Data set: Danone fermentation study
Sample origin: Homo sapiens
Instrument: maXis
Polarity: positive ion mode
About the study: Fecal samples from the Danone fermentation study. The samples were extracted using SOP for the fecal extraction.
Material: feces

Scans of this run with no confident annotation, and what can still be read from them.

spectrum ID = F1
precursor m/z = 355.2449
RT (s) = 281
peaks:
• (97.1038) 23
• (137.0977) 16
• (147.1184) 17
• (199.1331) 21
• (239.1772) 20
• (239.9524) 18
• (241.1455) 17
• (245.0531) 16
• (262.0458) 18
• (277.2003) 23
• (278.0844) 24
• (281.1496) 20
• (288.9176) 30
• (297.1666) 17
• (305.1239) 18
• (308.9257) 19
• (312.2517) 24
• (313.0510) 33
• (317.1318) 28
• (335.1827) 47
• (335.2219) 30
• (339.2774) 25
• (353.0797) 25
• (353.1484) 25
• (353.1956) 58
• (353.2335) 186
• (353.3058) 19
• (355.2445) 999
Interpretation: Ion formula probably C18H36NaO5+. This ion alone may not settle the call.

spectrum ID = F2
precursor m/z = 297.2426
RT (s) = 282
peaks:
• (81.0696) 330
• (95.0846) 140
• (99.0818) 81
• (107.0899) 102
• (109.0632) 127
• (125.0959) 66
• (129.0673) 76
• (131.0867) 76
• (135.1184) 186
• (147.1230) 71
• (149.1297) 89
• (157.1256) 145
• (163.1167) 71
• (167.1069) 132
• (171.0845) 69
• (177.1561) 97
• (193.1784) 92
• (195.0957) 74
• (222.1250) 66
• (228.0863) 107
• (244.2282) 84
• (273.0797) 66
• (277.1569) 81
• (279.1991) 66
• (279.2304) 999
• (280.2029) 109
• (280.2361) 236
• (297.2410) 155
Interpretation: Ion formula probably C18H33O3+.

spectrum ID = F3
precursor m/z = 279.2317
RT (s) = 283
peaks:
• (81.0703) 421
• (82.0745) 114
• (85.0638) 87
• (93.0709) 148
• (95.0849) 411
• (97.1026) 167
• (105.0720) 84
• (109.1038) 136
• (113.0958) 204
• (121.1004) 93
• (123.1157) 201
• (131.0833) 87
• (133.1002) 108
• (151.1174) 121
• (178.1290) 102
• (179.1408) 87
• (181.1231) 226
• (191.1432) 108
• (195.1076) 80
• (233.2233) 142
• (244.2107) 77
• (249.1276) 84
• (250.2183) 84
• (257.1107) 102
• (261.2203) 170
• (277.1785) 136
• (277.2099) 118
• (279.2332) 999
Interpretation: Losses from the precursor: H2O to 261.2203. Fragments with one fitting formula: 113.0958 C7H13O+, 95.0849 C7H11+.

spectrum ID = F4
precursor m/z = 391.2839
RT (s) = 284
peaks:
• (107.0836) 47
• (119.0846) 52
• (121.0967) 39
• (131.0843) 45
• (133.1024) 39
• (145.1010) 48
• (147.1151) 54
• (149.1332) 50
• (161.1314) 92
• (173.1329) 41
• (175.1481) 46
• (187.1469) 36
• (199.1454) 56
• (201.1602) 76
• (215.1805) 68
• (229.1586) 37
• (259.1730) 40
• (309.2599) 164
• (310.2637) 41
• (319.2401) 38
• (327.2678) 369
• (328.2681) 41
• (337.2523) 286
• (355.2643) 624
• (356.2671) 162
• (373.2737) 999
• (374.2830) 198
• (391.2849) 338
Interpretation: [M+H]+ of C24H38O4; a weak lead is 12-Ketolithocholic acid, CC(CCC(=O)O)C1CCC2C3CCC4CC(O)CCC4(C)C3CC(=O)C12C or something close to it.
Assigned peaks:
119.0846 C9H11+
145.1010 C11H13+
149.1332 C11H17+
161.1314 C12H17+
173.1329 C13H17+
175.1481 C13H19+
327.2678 C23H35O+
337.2523 C24H33O+
373.2737 C24H37O3+
391.2849 C24H39O4+ precursor
Chance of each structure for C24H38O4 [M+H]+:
12-Ketolithocholic acid, CC(CCC(=O)O)C1CCC2C3CCC4CC(O)CCC4(C)C3CC(=O)C12C 0.12
3beta-Hydroxy-11-oxo-5beta-cholan-24-oic Acid, CC(CCC(=O)O)C1CCC2C3CCC4CC(O)CCC4(C)C3C(=O)CC12C 0.08
CC(CCC(=O)O)C1CCC2C3CCC4CCCCC4(C)C3C(=O)C(O)C12C 0.04
3a,7k-chenodeoxy-cholic-acid, CC(CCC(=O)O)C1CCC2C3C(=O)CC4CC(O)CCC4(C)C3CCC12C 0.04
none of these 0.72

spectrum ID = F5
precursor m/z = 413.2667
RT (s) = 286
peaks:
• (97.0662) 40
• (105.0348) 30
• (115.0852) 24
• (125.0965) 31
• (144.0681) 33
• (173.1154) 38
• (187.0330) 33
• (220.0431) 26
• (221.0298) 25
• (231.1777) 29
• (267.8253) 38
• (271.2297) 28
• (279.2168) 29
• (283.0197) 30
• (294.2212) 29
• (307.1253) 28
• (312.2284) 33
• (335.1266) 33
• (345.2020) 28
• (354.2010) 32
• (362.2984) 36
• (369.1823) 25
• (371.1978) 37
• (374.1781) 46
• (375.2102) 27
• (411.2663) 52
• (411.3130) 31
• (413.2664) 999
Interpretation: Ion formula probably C24H38NaO4+. This scan alone may not settle the call.

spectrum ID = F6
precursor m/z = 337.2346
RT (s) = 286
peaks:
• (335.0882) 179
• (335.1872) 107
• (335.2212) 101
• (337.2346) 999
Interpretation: Ion formula probably C18H34NaO4+. This scan alone may not settle the call.

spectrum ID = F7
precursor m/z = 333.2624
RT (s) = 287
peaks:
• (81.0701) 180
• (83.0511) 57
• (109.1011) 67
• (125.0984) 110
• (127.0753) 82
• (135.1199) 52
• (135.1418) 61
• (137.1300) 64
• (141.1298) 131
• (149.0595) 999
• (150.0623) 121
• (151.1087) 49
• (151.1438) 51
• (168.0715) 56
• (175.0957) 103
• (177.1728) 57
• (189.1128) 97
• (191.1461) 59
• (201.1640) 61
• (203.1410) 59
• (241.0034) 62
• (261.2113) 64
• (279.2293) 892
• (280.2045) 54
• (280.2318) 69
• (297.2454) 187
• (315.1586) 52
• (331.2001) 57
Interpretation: Ion formula probably C18H37O5+. This scan alone may not settle the call.

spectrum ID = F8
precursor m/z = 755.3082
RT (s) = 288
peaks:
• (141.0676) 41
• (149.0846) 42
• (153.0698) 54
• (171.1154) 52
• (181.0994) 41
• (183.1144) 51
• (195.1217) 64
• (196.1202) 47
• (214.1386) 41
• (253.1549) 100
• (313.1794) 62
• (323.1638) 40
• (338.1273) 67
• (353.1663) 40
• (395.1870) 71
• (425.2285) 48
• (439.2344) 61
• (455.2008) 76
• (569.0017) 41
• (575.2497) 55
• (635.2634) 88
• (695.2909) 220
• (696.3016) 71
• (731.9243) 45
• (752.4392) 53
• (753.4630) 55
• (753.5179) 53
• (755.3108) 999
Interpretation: Ion formula probably C34H52NaO17+.

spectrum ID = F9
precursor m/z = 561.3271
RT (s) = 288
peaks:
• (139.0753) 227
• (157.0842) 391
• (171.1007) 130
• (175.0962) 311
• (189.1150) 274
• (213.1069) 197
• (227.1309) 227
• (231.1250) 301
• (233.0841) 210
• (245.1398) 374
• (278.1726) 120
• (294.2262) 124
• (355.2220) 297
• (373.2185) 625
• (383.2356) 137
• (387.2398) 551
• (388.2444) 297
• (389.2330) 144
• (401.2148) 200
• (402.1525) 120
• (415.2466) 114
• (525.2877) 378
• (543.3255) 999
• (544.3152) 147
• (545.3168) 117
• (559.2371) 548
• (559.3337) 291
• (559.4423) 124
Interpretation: Composition C28H49O11+; not identified further. This scan alone may not settle the call. Much of the strong signal is not assigned to this ion.

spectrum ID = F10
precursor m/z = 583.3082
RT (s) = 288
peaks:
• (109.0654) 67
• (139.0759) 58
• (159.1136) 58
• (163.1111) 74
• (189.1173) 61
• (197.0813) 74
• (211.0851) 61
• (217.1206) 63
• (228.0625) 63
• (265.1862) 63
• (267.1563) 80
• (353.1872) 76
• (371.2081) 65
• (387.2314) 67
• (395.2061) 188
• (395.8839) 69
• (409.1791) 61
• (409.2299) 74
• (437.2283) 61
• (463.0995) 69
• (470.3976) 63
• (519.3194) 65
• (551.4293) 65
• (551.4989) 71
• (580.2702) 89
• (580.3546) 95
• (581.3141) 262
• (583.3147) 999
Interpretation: Fragments with one fitting formula: 163.1111 C11H15O+.

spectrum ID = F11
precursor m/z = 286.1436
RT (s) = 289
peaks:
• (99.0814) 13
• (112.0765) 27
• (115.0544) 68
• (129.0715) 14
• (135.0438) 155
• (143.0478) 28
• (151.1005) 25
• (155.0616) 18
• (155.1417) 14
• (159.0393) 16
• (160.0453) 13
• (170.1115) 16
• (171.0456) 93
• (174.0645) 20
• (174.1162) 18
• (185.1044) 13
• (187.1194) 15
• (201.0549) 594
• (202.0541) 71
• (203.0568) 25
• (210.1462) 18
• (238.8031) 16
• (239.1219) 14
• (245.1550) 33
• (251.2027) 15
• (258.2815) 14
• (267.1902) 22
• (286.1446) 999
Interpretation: Composition C17H20NO3+; not identified further. This scan alone may not settle the call.
Assigned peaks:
112.0765 C6H10NO+
115.0544 C9H7+
135.0438 C8H7O2+
201.0549 C12H9O3+
286.1446 C17H20NO3+ precursor

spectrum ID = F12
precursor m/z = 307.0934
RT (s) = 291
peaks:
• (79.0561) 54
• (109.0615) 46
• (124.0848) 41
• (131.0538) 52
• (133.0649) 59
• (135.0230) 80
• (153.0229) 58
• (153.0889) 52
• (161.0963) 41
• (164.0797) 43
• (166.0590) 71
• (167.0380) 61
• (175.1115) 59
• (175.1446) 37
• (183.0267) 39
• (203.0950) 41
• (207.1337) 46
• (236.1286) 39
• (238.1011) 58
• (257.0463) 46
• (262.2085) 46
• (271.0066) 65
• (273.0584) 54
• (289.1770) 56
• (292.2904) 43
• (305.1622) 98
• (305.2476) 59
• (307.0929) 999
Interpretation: Ion formula probably C17H16NaO4+.

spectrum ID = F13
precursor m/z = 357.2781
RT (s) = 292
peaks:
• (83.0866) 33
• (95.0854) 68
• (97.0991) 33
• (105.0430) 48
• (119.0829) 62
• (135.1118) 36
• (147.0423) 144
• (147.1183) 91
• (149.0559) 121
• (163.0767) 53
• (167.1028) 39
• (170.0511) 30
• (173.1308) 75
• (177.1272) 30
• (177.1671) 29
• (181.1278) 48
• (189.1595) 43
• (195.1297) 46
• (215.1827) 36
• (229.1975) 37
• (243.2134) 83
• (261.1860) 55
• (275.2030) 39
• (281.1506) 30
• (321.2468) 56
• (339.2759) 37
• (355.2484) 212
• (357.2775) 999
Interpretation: Composition C24H37O2+; not identified further. This scan alone may not settle the call.

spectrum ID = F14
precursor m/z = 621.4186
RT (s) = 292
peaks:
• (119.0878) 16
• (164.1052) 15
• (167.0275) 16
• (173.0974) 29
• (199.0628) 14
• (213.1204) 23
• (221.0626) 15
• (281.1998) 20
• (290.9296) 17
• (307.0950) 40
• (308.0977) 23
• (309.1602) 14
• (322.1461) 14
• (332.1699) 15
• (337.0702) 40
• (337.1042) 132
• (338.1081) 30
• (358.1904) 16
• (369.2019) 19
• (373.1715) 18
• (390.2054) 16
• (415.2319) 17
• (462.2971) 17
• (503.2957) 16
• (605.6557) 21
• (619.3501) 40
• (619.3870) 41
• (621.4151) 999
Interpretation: Ion formula probably C30H62NaO11+. This ion alone may not settle the call.

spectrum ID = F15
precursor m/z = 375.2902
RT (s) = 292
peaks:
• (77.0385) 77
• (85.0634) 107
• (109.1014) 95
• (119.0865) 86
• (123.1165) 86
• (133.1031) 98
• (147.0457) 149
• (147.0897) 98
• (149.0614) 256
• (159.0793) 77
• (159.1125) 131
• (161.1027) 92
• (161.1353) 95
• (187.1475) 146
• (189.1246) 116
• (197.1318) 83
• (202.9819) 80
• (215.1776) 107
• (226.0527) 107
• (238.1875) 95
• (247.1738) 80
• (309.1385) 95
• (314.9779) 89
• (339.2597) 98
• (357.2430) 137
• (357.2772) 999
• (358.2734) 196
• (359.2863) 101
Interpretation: Composition C24H39O3+; not identified further. This scan alone may not settle the call.

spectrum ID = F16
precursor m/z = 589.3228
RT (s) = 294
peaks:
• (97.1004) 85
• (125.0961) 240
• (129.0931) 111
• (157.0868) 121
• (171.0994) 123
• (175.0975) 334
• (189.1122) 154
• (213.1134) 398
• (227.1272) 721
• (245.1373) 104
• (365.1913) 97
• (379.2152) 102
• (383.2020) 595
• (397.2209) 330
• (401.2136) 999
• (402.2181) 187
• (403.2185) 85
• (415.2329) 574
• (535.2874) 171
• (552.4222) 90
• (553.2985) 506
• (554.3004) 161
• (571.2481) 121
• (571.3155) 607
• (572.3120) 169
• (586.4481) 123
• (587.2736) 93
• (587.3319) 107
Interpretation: Ion formula probably C29H49O12+. This scan alone may not settle the call.

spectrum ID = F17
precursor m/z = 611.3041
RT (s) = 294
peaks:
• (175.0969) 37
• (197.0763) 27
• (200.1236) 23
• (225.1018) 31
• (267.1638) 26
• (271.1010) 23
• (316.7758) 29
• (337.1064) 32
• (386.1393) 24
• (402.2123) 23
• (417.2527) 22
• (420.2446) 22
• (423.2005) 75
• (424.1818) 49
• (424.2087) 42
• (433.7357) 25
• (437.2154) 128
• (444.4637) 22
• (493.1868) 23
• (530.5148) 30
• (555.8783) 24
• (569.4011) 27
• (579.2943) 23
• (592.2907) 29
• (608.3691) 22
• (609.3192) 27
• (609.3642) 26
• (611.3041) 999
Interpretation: Composition C29H48NaO12+; not identified further. This scan alone may not settle the call.

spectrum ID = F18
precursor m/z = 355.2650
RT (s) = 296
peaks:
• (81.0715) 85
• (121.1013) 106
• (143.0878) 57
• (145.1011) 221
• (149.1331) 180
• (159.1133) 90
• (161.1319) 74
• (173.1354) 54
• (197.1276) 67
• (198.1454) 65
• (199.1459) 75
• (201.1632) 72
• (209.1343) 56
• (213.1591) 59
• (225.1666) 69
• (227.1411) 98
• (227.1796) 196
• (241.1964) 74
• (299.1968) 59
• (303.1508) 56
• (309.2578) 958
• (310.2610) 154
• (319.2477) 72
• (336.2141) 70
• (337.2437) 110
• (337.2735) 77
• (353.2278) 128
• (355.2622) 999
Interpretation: Fragments with one fitting formula: 145.1011 C11H13+, 121.1013 C9H13+.

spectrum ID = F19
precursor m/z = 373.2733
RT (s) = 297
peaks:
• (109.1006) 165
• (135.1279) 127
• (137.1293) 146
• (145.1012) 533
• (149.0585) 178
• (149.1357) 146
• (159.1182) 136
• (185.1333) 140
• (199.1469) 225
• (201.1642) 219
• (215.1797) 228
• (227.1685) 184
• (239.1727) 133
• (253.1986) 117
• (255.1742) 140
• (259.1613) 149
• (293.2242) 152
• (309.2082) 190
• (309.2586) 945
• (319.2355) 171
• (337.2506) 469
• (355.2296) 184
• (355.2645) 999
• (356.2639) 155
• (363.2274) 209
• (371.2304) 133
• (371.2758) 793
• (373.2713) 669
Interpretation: Composition C24H37O3+; not identified further.
